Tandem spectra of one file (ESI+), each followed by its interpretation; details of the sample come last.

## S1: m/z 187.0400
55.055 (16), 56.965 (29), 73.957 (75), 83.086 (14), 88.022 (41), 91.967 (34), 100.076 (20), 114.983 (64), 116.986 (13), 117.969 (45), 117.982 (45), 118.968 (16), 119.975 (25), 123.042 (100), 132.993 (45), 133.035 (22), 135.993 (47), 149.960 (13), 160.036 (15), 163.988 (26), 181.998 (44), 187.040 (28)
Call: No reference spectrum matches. No formula scored well. Elutes at 18 s.

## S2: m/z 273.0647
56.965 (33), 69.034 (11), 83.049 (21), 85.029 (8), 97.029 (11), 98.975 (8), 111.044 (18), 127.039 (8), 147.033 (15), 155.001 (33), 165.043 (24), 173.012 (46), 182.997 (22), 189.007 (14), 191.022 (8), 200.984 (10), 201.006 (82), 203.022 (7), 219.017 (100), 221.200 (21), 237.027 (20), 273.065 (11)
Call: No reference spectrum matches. No formula scored well. Fragments with one fitting formula: 111.044 C6H7O2+, 97.029 C5H5O2+, 83.049 C5H7O+. Elutes at 19 s.

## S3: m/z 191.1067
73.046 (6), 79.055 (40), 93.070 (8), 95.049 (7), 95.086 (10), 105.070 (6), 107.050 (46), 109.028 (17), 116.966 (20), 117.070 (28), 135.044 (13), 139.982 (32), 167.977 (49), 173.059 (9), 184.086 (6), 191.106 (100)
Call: Composition C12H15O2+; not identified further. Confidence 0.99. Elutes at 245 s.

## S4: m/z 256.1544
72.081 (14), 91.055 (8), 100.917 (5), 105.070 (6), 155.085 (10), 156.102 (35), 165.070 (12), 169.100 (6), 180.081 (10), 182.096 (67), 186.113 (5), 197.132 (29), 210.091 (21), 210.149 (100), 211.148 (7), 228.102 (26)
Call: Composition C13H22NO4+; not identified further. Elutes at 260 s.

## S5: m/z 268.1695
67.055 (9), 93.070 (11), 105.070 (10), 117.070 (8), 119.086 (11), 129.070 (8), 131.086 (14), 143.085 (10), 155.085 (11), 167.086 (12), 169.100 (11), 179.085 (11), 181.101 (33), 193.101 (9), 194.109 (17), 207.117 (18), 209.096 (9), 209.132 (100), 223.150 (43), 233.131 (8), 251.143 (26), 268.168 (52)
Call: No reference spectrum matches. No formula scored well. Mass differences fit NH3 to 251.143. Fragments with one fitting formula: 131.086 C10H11+, 119.086 C9H11+, 93.070 C7H9+. Elutes at 261 s.

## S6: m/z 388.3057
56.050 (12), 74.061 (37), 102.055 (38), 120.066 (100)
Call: Likely formula C21H41NO5 ([M+H]+, ion C21H42NO5+). Class: Carboxylic acids and derivatives. Confidence 0.86. Elutes at 307 s.

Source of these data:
Listed for the study as a whole: Botrytis cinerea, Bacillus subtilis
Acquired on: Q Exactive HF
Method: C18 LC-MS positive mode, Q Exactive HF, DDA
Dataset: Botrytis-Bacillus - Interaction
